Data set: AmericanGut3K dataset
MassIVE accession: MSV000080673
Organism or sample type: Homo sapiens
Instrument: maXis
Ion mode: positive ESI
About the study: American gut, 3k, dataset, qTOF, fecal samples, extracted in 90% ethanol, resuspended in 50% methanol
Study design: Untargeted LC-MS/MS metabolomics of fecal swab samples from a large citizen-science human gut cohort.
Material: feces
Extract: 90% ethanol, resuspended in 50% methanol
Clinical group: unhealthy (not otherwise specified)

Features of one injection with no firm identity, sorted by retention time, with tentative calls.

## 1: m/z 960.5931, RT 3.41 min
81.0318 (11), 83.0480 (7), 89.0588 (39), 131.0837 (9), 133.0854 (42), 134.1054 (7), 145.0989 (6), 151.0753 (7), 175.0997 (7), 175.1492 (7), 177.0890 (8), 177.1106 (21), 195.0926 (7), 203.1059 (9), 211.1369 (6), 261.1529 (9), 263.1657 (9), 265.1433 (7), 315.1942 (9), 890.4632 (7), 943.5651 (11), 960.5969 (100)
Ion formula probably C42H90NO22+.
Peak assignments: 960.5969 precursor; 943.5651 C42H87O22+; 315.1942 C20H27O3+; 265.1433 C15H21O4+; 263.1657 C19H21N+•; 203.1059 C13H15O2+; 175.0997 C11H13NO+•; 151.0753 C9H11O2+; 89.0588 C4H9O2+; 83.0480 C5H7O+

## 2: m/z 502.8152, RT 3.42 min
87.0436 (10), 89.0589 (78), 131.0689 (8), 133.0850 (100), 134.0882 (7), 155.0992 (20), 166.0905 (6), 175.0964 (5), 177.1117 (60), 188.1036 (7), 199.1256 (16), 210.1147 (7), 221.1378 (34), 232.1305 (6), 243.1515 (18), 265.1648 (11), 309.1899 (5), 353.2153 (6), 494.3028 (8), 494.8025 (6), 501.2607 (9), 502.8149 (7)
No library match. No formula scored well. Low-mass fragments fit 89.0589 C4H9O2+, 87.0436 C4H7O2+. Commonly read as 89.0589 (polyethylene glycol unit), though other structures fit.

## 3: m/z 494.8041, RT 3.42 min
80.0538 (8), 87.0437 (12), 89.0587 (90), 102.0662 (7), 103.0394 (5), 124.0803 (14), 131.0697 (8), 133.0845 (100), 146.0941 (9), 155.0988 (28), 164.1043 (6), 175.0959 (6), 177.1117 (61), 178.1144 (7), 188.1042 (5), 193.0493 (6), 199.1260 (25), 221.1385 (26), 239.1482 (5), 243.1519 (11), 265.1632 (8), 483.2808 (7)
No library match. No formula scored well. Low-mass fragments fit 103.0394 C4H7O3+, 89.0587 C4H9O2+, 87.0437 C4H7O2+. Commonly read as 89.0587 (polyethylene glycol unit), though other structures fit.

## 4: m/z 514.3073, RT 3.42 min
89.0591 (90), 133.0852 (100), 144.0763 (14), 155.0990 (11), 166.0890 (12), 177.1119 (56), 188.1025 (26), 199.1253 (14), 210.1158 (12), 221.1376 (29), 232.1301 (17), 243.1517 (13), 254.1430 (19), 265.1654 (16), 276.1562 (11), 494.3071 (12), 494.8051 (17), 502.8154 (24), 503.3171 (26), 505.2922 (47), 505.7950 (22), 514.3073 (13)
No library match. No formula scored well. Low-mass fragments fit 89.0591 C4H9O2+. Commonly read as 89.0591 (polyethylene glycol unit), though other structures fit.

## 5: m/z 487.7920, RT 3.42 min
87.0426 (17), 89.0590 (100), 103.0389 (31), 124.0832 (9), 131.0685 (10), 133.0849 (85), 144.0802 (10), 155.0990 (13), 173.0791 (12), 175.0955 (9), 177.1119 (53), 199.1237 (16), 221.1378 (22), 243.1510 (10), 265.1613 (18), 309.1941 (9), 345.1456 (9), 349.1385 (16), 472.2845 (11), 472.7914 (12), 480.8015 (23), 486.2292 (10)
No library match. No formula scored well. Low-mass fragments fit 144.0802 C10H10N+, 103.0389 C4H7O3+, 89.0590 C4H9O2+. Commonly read as 89.0590 (polyethylene glycol unit), though other structures fit.

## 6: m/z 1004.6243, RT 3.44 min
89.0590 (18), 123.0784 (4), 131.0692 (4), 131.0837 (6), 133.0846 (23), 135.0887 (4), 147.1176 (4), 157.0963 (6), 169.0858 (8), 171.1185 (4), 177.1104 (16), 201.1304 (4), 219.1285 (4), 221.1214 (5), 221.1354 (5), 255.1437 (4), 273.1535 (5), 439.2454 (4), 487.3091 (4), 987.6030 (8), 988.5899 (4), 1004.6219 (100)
Ion formula probably C44H94NO23+. This scan alone may not settle the call.

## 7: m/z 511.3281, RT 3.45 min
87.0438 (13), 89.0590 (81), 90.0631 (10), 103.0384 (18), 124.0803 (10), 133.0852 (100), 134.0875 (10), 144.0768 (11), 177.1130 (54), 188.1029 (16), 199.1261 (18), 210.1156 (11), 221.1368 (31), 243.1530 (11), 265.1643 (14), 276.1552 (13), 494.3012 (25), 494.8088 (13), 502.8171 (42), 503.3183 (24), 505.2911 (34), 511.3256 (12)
Ion formula probably C28H47O8+. This scan alone may not settle the call.
Peak assignments: 511.3256 precursor; 265.1643 C12H25O6+; 103.0384 C4H7O3+; 87.0438 C4H7O2+

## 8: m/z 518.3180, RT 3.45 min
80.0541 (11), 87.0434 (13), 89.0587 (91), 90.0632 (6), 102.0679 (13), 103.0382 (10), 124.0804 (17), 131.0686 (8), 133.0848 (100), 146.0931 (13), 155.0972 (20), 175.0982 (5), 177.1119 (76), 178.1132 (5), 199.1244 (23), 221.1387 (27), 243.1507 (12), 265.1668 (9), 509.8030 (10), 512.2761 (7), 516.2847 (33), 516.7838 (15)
Ion formula probably C22H48NO12+. This scan alone may not settle the call.
Peak assignments: 221.1387 C10H21O5+; 103.0382 C4H7O3+; 89.0587 C4H9O2+; 87.0434 C4H7O2+

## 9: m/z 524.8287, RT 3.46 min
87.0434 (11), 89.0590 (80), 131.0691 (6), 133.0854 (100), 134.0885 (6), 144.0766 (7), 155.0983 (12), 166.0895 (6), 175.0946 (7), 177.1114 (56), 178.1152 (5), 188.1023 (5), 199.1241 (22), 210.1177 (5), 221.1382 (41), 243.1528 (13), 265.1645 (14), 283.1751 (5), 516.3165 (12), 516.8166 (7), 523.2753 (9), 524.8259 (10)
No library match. No formula scored well. Low-mass fragments fit 89.0590 C4H9O2+, 87.0434 C4H7O2+. Commonly read as 89.0590 (polyethylene glycol unit), though other structures fit.

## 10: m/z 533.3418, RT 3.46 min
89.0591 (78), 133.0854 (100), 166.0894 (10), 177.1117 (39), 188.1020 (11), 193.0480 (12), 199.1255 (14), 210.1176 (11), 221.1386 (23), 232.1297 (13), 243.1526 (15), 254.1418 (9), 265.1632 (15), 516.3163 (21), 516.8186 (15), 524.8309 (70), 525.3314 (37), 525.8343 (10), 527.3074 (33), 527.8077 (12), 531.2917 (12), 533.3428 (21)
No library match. No formula scored well. Losses from the precursor: NH3 to 516.3163. Low-mass fragments fit 89.0591 C4H9O2+. Commonly read as 89.0591 (polyethylene glycol unit), though other structures fit.

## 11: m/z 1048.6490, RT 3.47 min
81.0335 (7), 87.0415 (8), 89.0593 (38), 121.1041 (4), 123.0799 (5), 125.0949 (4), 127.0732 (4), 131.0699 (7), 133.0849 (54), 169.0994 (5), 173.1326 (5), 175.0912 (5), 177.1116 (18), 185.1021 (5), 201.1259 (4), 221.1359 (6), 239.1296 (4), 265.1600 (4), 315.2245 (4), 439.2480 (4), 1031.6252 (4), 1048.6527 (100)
Ion formula probably C46H98NO24+.
Chance of each structure for C46H94O24 [M+NH4]+: OCCOCCOCCOCCOCCOCCOCCOCCOCCOCCOCCOCCOCCOCCOCCOCCOCCOCCOCCOCCOCCOCCOCCO (0.38); something else (0.62)
Peak assignments: 1048.6527 precursor; 1031.6252 C46H95O24+; 439.2480 C27H35O5+; 201.1259 C14H17O+; 173.1326 C13H17+; 131.0699 C6H11O3+; 125.0949 C8H13O+; 123.0799 C8H11O+; 89.0593 C4H9O2+; 81.0335 C5H5O+

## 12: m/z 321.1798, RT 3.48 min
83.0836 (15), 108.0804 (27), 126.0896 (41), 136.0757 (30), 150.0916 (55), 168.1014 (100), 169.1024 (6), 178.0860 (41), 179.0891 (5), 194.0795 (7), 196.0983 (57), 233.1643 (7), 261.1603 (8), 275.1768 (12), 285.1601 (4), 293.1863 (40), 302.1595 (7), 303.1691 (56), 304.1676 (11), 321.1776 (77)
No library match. Candidate ion formulas, none certain: C17H25N2O4+ (66% of fragment height). The first would be C17H24N2O4 as [M+H]+. Assuming C17H25N2O4+: peaks explained: 303.1691 C17H23N2O3+, 293.1863 C16H25N2O3+, 285.1601 C17H21N2O2+, 261.1603 C15H21N2O2+, 233.1643 C14H21N2O+, 194.0795 C10H12NO3+, 178.0860 C10H12NO2+, 168.1014 C9H14NO2+, 150.0916 C9H12NO+, 136.0757 C8H10NO+, 108.0804 C7H10N+. Losses from the precursor: H2O to 303.1691.

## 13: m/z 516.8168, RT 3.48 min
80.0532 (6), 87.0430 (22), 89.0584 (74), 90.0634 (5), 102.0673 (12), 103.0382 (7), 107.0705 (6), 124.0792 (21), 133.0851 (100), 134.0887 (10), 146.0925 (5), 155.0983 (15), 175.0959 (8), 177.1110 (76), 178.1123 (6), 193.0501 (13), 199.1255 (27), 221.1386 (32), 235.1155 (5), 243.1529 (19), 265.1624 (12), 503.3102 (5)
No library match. No formula scored well. Low-mass fragments fit 107.0705 C4H11O3+, 103.0382 C4H7O3+, 87.0430 C4H7O2+.

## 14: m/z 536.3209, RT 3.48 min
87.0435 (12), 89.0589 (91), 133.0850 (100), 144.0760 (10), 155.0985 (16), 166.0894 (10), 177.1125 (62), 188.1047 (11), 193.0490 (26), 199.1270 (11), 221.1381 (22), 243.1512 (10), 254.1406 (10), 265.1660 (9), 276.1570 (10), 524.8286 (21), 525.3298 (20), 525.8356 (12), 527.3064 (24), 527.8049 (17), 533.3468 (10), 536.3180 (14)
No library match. No formula scored well. Low-mass fragments fit 144.0760 C5H10N3O2+, 89.0589 C4H9O2+, 87.0435 C4H7O2+. Commonly read as 89.0589 (polyethylene glycol unit), though other structures fit.

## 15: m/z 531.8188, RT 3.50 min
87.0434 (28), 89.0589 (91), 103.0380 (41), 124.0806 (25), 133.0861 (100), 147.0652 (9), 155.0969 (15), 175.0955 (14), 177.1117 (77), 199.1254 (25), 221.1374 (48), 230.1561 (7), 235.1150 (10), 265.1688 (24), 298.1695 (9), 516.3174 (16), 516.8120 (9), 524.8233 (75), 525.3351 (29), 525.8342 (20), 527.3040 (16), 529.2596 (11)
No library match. No formula scored well. Low-mass fragments fit 103.0380 C4H7O3+, 89.0589 C4H9O2+, 87.0434 C4H7O2+. Commonly read as 89.0589 (polyethylene glycol unit), though other structures fit.

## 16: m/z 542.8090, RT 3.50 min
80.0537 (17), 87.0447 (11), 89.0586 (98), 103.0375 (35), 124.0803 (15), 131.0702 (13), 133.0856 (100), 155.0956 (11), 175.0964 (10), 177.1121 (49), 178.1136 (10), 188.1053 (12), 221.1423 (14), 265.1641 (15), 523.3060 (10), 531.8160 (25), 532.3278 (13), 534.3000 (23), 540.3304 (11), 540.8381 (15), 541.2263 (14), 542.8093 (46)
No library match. No formula scored well. Low-mass fragments fit 89.0586 C4H9O2+, 87.0447 C4H7O2+. Commonly read as 89.0586 (polyethylene glycol unit), though other structures fit.

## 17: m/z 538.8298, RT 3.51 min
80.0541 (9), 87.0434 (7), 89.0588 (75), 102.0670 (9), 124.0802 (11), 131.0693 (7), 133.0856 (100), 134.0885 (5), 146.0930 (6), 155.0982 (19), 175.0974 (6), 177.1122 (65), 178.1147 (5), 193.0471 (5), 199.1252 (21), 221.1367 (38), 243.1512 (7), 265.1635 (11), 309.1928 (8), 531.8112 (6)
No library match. No formula scored well. Low-mass fragments fit 89.0588 C4H9O2+, 87.0434 C4H7O2+. Commonly read as 89.0588 (polyethylene glycol unit), though other structures fit.

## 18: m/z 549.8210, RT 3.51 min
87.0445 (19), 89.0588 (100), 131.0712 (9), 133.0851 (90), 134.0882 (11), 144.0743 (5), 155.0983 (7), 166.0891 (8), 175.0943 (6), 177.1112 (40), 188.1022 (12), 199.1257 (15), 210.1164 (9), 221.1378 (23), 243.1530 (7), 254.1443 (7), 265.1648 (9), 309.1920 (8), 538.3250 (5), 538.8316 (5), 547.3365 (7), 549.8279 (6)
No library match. No formula scored well. Low-mass fragments fit 89.0588 C4H9O2+, 87.0445 C4H7O2+. Commonly read as 89.0588 (polyethylene glycol unit), though other structures fit.

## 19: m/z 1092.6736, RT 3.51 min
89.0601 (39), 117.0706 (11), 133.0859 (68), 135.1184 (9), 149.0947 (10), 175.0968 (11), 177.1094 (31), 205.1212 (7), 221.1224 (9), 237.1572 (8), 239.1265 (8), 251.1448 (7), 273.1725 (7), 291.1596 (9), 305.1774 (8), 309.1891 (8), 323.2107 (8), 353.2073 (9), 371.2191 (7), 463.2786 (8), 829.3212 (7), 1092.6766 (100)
Likely OCCOCCOCCOCCOCCOCCOCCOCCOCCOCCOCCOCCOCCOCCOCCOCCOCCOCCOCCOCCOCCOCCOCCOCCO (C48H98O25, [M+NH4]+).
Chance of each structure for C48H98O25 [M+NH4]+: OCCOCCOCCOCCOCCOCCOCCOCCOCCOCCOCCOCCOCCOCCOCCOCCOCCOCCOCCOCCOCCOCCOCCOCCO (0.72); something else (0.28)
Peak assignments: 1092.6766 precursor; 371.2191 C23H31O4+; 309.1891 C14H29O7+ from *CCOCCOCCOCCOCCOCCOCCO; 305.1774 C21H23NO+•; 291.1596 C17H23O4+; 273.1725 C17H23NO2+•; 239.1265 C13H19O4+; 205.1212 C13H17O2+; 175.0968 C8H15O4+; 117.0706 C9H9+; 89.0601 C4H9O2+ from *CCOCCO

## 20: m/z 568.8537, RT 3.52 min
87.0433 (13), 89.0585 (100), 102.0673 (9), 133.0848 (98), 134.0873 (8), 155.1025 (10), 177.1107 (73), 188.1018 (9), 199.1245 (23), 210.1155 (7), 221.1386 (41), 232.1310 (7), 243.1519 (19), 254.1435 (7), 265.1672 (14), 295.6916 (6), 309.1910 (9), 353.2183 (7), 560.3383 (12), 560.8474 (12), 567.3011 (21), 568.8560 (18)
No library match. No formula scored well. Low-mass fragments fit 89.0585 C4H9O2+, 87.0433 C4H7O2+. Commonly read as 89.0585 (polyethylene glycol unit), though other structures fit.

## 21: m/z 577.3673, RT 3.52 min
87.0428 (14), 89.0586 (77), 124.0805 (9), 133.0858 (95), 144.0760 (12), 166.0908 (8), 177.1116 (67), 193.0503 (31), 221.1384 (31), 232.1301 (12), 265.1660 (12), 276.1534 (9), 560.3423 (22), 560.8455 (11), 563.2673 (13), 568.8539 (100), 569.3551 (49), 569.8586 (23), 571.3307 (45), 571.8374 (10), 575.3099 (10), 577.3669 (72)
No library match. No formula scored well. Losses from the precursor: NH3 to 560.3423. Low-mass fragments fit 144.0760 C5H10N3O2+, 89.0586 C4H9O2+. Commonly read as 89.0586 (polyethylene glycol unit), though other structures fit.

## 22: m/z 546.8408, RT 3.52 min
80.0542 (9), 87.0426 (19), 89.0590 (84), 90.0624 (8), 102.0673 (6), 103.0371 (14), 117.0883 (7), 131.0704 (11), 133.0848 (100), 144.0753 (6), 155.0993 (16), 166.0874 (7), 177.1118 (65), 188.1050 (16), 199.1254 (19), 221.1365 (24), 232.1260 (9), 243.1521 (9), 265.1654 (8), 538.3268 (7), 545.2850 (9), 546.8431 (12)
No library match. No formula scored well. Low-mass fragments fit 131.0704 C6H11O3+, 89.0590 C4H9O2+. Commonly read as 89.0590 (polyethylene glycol unit), though other structures fit.
